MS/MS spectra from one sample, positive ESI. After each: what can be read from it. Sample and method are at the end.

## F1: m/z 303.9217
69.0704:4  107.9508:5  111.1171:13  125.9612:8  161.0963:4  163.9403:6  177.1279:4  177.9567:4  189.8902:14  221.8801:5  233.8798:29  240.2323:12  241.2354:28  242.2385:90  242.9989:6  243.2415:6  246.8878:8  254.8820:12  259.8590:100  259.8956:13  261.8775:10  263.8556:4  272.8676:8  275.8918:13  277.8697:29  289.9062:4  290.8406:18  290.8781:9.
Likely inorganic or metal-containing ion. Confidence 0.80. Elutes at 0.3 min.

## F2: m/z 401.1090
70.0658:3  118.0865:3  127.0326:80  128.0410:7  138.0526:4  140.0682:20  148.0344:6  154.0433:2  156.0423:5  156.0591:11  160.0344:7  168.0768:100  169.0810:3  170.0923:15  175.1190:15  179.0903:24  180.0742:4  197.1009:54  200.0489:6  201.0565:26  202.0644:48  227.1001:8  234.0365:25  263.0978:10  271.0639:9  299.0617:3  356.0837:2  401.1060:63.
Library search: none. No confident formula. Small ions: 170.0923 C7H12N3O2+, 168.0768 C7H10N3O2+. Elutes at 0.8 min.

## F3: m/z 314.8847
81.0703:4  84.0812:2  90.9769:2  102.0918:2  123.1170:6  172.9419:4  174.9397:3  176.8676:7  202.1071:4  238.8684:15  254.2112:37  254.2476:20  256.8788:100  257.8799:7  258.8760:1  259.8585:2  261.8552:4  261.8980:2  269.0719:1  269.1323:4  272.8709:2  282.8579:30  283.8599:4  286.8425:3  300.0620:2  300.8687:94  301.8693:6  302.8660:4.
Likely inorganic or metal-containing ion. Confidence 0.80. Elutes at 0.6 min.

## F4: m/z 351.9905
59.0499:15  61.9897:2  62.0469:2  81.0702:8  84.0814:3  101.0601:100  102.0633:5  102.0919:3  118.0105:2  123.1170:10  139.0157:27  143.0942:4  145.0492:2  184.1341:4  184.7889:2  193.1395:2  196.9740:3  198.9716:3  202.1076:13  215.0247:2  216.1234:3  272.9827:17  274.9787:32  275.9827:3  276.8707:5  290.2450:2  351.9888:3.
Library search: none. No confident formula. Small ions: 123.1170 C9H15+, 101.0601 C5H9O2+, 81.0702 C6H9+, 59.0499 C3H7O+. Elutes at 0.5 min.

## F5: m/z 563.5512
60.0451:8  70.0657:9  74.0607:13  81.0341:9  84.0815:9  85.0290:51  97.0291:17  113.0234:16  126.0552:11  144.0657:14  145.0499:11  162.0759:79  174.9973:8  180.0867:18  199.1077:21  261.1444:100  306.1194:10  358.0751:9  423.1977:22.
Fragment formulas: 126.0552 C6H8NO2+, 97.0291 C5H5O2+, 85.0290 C4H5O2+, 74.0607 C3H8NO+. Best ion formula, uncertain: C36H71N2O2+. Elutes at 0.6 min.

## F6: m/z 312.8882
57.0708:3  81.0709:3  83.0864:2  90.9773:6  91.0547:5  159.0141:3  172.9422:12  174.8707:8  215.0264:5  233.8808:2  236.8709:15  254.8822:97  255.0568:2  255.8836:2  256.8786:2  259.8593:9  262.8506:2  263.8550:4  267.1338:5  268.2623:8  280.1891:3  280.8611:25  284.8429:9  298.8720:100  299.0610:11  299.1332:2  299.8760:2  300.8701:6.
Likely inorganic or metal-containing ion. Confidence 0.80. Elutes at 0.1 min.

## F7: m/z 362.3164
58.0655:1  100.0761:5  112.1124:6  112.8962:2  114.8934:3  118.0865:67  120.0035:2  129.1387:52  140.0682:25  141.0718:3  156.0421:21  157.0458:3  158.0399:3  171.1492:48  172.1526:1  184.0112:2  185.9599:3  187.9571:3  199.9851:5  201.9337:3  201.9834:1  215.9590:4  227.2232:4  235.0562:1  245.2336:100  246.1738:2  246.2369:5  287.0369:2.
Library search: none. No confident formula. Small ions: 129.1387 C7H17N2+, 118.0865 C5H12NO2+, 112.1124 C7H14N+, 100.0761 C5H10NO+. Elutes at 0.8 min.

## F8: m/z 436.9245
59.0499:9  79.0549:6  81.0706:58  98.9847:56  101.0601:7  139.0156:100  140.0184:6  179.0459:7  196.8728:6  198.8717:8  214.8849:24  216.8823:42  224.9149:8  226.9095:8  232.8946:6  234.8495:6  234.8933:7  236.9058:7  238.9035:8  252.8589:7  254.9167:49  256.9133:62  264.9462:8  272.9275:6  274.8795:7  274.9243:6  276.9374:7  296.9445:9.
Likely inorganic or metal-containing ion. Confidence 0.80. Elutes at 0.4 min.

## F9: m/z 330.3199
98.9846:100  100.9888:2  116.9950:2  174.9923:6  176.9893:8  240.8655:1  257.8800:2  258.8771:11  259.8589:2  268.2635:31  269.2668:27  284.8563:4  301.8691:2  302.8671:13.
Best ion formula, uncertain: C19H41N2O2+. The selected precursor is its M+1 isotope peak. Elutes at 0.1 min.

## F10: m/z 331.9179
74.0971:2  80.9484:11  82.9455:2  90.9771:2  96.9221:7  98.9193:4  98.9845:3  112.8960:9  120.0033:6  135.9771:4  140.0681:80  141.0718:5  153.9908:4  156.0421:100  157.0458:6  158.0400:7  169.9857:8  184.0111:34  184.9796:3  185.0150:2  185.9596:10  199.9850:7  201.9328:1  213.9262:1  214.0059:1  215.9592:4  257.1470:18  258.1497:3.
Likely inorganic or metal-containing ion. A better scan would help confirm this. Confidence 0.78. Elutes at 0.7 min.

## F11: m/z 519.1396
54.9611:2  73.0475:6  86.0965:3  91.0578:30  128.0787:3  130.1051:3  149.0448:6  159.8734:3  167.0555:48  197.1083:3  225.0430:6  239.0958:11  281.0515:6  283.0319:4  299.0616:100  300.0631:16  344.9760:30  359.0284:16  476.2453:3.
Likely siloxane background ion. Confidence 0.95. Elutes at 0.4 min.

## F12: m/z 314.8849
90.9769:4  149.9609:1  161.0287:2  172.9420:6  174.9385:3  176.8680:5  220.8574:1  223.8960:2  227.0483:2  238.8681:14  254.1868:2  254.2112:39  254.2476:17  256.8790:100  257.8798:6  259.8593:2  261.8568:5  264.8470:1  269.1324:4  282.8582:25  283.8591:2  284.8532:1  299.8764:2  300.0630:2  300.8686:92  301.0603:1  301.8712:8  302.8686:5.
Likely inorganic or metal-containing ion. Confidence 0.80. Elutes at 0.1 min.

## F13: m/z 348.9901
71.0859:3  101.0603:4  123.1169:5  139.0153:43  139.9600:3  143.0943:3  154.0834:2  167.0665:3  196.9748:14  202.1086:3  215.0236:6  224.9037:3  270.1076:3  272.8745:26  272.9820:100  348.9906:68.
[M+Na]+ of C9H18Cl3O4P; probably Tris(1-chloro-2-propyl)phosphate, CC(CCl)OP(=O)(OC(C)CCl)OC(C)CCl or a near isomer. Confidence 0.79. Elutes at 0.5 min.
Possible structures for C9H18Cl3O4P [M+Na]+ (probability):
- Tris(1-chloro-2-propyl)phosphate, CC(CCl)OP(=O)(OC(C)CCl)OC(C)CCl 0.46
- Tris(3-chloropropyl) phosphate, O=P(OCCCCl)(OCCCCl)OCCCCl 0.09
- Tris(2-chloropropyl) phosphate, CC(Cl)COP(=O)(OCC(C)Cl)OCC(C)Cl 0.06
- bis(1-chloropropan-2-yl) 2-chloropropyl phosphate, CC(Cl)COP(=O)(OC(C)CCl)OC(C)CCl 0.05
- none of these 0.34

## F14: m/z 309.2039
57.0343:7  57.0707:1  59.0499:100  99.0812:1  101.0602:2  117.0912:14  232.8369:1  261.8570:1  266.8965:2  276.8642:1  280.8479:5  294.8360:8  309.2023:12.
Best ion formula, uncertain: C16H30NaO4+. The call may need more than this one scan. Confidence 0.65. Elutes at 0.3 min.

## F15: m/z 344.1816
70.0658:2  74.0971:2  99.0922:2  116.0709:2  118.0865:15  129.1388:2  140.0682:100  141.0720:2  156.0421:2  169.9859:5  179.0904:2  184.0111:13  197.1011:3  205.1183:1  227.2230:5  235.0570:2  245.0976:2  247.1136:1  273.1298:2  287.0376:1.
Best ion formula, uncertain: C15H26N3O6+. A better scan would help confirm this. Some main peaks are unassigned, so the spectrum may be mixed. Elutes at 0.8 min.

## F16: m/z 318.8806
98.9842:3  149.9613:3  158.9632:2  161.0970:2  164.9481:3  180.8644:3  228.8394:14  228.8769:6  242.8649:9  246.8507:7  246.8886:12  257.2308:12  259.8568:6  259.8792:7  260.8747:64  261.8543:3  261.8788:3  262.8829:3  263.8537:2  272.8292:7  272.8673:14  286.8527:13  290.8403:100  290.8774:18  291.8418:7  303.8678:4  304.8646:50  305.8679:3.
Likely inorganic or metal-containing ion. Confidence 0.80. Elutes at 0.2 min.

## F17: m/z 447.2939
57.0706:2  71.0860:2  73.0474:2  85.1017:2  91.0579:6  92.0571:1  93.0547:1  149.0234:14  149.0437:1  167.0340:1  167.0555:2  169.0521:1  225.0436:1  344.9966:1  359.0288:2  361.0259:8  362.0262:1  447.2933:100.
Ion formula C21H44NaO8+; adduct and structure open. This ion alone may not settle the call. Elutes at 0.0 min.

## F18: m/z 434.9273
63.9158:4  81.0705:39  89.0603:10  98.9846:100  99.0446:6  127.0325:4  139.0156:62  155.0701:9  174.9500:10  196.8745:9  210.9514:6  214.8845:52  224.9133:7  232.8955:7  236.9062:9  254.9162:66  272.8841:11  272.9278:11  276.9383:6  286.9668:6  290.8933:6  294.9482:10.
Likely inorganic or metal-containing ion. Confidence 0.80. Elutes at 0.4 min.

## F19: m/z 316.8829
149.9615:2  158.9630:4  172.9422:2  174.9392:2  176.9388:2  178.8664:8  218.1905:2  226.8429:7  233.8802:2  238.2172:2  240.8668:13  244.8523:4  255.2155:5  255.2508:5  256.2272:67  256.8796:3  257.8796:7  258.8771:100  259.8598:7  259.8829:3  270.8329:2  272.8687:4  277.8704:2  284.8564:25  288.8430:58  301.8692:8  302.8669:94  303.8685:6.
Likely inorganic or metal-containing ion. Confidence 0.80. Elutes at 0.3 min.

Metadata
Organism or sample type: Bathymodiolus puteoserpentis
Acquired on: Q Exactive
Preparation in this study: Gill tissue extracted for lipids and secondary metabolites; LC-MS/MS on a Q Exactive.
Sample metadata: material: gill tissue
Data set: Bathymodiolus comp
Repository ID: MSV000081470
